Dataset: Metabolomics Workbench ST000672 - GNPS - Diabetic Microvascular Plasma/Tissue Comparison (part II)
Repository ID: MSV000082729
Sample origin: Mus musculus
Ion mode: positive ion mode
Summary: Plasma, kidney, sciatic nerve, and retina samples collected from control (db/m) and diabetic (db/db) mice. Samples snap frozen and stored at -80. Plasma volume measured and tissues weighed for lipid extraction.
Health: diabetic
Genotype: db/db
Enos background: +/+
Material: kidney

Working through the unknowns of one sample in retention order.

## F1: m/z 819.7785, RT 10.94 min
[184.0744,16%][C9H12O4+•] [185.0791,2%] [537.5229,31%][C35H69O3+] [549.4882,3%] [551.4885,3%] [551.5081,5%] [563.4810,2%] [563.5391,100%][C37H71O3+] [563.5807,2%] [565.5566,10%][C37H73O3+] [577.5159,12%][C37H69O4+] [591.5814,3%] [657.6138,3%] [732.5426,4%] [760.5999,4%] [760.6252,2%] [761.5891,19%] [771.3823,3%] [819.7761,54%][C53H103O5+ precursor]
Annotation: Likely formula C53H102O5 ([M+H]+, ion C53H103O5+). Likely class: Glycerolipids. This scan alone may not settle the call.

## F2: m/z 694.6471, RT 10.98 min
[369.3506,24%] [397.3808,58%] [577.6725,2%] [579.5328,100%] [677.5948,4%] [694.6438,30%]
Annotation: Tentative composition C47H84NO2+. This scan alone may not settle the call.

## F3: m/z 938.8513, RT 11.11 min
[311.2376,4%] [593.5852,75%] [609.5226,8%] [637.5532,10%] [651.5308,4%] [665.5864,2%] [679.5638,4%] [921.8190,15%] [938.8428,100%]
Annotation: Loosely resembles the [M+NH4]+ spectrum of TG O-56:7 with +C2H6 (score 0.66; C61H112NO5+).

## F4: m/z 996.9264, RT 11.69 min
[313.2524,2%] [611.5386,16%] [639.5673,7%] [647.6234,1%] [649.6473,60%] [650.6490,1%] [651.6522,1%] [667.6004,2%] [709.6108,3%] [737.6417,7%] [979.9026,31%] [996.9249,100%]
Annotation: Neutral losses: NH3 to 979.9026. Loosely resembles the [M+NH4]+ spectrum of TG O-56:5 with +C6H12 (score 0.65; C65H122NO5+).

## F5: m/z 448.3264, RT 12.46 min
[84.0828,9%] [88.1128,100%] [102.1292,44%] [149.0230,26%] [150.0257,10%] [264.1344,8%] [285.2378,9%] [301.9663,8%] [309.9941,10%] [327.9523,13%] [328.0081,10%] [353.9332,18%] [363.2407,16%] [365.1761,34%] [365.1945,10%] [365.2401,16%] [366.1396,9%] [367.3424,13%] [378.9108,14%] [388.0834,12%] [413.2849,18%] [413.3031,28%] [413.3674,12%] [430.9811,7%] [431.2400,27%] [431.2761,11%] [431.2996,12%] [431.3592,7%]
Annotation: Neutral losses: NH3 to 431.2996. Low-mass fragments fit 88.1128 C5H14N+.

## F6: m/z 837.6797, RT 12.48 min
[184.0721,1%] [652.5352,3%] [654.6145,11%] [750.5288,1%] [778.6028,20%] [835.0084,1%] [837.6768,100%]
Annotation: The ion is C47H95N2NaO6P+.

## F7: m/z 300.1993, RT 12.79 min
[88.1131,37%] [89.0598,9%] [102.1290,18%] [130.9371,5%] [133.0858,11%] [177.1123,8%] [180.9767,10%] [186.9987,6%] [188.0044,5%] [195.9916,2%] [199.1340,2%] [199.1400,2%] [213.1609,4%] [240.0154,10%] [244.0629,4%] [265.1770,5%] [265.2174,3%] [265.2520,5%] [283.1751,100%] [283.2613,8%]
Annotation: Neutral losses: NH3 to 283.1751. Low-mass fragments fit 89.0598 C4H9O2+, 88.1131 C5H14N+.

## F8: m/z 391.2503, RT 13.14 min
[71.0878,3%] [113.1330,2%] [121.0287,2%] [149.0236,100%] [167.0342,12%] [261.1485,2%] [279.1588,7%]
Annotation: Ranked ion formulas (unconfirmed): C20H39O5S+ (70% of fragment height).

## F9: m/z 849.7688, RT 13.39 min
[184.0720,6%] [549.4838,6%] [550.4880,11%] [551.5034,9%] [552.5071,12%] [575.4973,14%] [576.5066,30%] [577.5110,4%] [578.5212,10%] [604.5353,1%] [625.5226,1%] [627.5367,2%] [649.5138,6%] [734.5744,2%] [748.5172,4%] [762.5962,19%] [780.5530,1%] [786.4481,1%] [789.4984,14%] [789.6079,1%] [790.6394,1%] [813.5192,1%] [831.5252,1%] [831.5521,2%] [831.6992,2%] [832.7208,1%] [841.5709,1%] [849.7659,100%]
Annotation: Tentative composition C53H102NO6+. The selected precursor is its M+1 isotope peak.

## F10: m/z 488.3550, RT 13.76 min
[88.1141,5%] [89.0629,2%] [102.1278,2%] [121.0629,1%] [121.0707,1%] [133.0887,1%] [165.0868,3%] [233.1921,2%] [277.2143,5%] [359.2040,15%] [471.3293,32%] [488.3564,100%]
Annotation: Neutral losses: NH3 to 471.3293. Low-mass fragments fit 102.1278 C6H16N+.

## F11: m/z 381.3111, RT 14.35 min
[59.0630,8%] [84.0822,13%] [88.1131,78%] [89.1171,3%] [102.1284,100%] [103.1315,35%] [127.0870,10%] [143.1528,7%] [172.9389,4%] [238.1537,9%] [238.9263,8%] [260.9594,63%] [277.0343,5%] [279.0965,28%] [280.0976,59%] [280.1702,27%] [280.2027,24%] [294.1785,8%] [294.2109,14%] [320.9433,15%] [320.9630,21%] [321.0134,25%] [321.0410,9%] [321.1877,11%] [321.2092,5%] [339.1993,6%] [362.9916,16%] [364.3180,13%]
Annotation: Low-mass fragments fit 102.1284 C6H16N+, 88.1131 C5H14N+.

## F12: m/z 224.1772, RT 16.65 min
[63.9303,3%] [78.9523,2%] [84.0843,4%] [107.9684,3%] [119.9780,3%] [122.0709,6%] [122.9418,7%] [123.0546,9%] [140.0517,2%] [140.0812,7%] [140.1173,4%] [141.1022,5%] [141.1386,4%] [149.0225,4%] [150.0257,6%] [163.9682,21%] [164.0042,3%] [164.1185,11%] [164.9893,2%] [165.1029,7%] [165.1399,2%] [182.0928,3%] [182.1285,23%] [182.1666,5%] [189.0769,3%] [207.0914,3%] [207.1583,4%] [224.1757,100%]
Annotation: Neutral losses: C2H2O to 182.1666. Low-mass fragments fit 165.1399 C10H17N2+, 141.1386 C8H17N2+, 122.0709 C6H8N3+.

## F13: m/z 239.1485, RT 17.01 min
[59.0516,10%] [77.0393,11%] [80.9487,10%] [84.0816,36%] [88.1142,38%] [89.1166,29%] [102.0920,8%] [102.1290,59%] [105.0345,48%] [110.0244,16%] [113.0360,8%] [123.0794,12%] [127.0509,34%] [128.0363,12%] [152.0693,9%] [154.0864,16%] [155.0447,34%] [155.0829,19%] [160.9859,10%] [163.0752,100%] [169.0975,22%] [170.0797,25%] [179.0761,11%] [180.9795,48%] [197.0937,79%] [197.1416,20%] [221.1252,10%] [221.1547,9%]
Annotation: Low-mass fragments fit 102.1290 C6H16N+, 102.0920 C5H12NO+, 84.0816 C5H10N+, 77.0393 C6H5+.

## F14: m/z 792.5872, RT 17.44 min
[184.0730,13%][C5H15NO4P+] [607.5504,1%] [651.5331,12%] [734.5704,2%] [792.5850,100%][C46H83NO7P+ precursor]
Annotation: Likely formula C46H82NO7P ([M+H]+, ion C46H83NO7P+).

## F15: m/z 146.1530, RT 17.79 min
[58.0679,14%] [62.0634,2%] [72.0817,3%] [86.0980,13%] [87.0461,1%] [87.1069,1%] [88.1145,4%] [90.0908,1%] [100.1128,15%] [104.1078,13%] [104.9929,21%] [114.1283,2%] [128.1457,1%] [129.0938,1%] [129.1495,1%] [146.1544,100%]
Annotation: Tentative composition C8H20NO+. This spectrum alone may not be enough to confirm it.

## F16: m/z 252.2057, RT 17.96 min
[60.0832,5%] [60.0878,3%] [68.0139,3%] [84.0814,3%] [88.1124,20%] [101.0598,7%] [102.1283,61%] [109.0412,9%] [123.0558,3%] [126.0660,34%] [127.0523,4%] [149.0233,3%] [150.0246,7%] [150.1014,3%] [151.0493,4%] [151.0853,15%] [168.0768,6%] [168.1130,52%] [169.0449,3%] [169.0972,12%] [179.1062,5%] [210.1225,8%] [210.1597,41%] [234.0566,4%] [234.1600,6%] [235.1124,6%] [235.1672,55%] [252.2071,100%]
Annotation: Neutral losses: C3H6 to 210.1597. Low-mass fragments fit 102.1283 C6H16N+, 88.1124 C5H14N+. Ranked ion formulas (unconfirmed): C14H26N3O+ (55% of fragment height).

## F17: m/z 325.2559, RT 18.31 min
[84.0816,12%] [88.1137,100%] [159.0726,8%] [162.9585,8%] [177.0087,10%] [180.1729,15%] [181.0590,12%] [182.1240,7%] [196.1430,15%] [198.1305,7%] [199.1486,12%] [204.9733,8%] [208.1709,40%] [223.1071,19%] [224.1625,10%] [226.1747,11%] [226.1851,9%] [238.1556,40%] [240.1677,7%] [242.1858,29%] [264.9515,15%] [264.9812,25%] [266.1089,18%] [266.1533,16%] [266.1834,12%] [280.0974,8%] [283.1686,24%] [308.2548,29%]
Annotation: Neutral losses: C3H9N to 266.1834. Low-mass fragments fit 84.0816 C5H10N+.

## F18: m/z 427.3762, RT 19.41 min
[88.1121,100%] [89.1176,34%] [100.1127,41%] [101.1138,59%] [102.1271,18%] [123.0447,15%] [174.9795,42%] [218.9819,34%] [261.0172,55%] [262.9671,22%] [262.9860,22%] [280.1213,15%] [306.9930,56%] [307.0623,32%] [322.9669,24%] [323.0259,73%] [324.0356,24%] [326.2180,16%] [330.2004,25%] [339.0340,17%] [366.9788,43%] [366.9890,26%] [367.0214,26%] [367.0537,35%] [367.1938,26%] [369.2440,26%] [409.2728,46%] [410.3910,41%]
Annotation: Low-mass fragments fit 123.0447 C7H7O2+, 102.1271 C6H16N+, 100.1127 C6H14N+, 88.1121 C5H14N+.

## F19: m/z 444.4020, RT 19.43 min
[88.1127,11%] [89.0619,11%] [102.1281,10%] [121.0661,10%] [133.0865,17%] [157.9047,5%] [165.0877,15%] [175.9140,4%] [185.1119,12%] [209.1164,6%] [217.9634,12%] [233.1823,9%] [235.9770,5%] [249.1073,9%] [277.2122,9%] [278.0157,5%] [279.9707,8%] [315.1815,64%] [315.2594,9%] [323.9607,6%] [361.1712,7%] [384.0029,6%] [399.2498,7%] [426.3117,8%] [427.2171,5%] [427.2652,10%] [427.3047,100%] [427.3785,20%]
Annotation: Neutral losses: NH3 to 427.3785. Low-mass fragments fit 133.0865 C6H13O3+, 121.0661 C8H9O+, 102.1281 C6H16N+, 88.1127 C5H14N+.
